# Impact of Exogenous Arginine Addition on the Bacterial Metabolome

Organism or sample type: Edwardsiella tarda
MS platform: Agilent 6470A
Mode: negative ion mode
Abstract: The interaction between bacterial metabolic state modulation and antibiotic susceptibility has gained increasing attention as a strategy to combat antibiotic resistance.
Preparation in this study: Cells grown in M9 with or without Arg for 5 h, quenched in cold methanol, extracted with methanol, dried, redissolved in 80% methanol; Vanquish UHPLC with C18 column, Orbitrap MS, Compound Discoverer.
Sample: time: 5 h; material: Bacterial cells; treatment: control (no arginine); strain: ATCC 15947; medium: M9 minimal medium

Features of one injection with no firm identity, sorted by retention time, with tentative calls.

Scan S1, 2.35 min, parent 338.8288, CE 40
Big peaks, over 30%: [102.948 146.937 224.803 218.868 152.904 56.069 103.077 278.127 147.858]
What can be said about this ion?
Likely inorganic or metal-containing ion. The spectrum may be mixed.

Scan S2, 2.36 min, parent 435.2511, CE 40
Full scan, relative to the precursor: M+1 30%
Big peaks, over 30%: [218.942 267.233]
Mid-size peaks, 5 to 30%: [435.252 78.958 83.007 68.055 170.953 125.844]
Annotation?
Ion formula probably C21H40O7P-. This scan alone may not settle the call.

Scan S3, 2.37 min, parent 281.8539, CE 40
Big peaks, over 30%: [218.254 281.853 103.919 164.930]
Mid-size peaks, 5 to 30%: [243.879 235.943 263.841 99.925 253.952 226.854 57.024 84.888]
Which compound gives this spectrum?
Likely inorganic or metal-containing ion. The spectrum may be mixed.

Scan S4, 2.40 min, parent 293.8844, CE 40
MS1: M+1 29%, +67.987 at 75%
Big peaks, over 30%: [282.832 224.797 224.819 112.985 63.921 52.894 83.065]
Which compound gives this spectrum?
Likely inorganic or metal-containing ion.

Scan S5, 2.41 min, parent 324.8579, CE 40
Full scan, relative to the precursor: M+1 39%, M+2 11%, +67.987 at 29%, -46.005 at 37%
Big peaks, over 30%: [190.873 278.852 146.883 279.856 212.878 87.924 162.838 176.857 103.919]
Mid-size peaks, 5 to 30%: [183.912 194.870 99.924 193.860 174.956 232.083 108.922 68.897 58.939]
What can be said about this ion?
Likely inorganic or metal-containing ion.

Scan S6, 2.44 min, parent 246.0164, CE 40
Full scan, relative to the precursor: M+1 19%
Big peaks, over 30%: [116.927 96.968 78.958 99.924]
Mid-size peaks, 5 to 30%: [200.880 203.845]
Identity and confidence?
The ion is C8H9NO6P-. Much of the strong signal is not assigned to this ion.

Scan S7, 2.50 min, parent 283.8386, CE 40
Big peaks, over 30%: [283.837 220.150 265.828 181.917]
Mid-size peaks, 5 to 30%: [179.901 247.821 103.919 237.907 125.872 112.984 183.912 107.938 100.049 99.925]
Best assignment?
Likely inorganic or metal-containing ion. The spectrum may be mixed.

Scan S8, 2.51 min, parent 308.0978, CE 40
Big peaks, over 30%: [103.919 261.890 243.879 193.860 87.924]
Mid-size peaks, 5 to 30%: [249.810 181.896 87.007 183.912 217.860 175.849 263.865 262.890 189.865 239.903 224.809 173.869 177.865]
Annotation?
Ion formula probably C11H18NO9-. The call may need more than this one scan. Much of the strong signal is not assigned to this ion. The spectrum may be mixed.

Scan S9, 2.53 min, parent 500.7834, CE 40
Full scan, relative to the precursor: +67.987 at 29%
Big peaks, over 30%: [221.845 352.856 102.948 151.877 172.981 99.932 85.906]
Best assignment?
Likely inorganic or metal-containing ion.

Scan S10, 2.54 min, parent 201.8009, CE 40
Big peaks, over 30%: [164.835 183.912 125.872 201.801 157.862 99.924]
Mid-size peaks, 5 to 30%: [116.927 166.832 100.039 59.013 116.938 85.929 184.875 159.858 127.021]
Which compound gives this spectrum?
Likely inorganic or metal-containing ion. The spectrum may be mixed.

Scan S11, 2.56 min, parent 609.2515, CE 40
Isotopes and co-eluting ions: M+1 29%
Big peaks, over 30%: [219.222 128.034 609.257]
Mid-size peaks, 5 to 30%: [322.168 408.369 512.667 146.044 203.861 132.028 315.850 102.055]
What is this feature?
No confident formula. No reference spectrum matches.

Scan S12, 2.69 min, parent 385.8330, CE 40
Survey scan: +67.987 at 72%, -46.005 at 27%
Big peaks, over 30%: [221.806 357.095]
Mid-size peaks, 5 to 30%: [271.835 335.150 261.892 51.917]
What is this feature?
Likely inorganic or metal-containing ion.

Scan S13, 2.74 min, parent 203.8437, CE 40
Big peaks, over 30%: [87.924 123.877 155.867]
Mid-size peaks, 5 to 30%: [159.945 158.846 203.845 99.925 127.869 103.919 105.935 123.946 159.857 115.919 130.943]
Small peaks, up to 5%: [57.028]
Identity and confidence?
Likely inorganic or metal-containing ion. The spectrum may be mixed.

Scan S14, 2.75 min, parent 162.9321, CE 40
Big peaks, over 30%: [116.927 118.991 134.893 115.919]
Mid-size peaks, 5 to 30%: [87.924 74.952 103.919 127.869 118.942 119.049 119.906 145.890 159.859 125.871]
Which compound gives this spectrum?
Likely inorganic or metal-containing ion. The spectrum may be mixed.

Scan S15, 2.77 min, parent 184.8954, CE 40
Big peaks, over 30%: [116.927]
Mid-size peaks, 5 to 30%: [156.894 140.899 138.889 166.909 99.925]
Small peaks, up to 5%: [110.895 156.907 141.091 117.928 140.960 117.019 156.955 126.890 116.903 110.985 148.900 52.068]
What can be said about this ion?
Likely inorganic or metal-containing ion. The spectrum may be mixed.
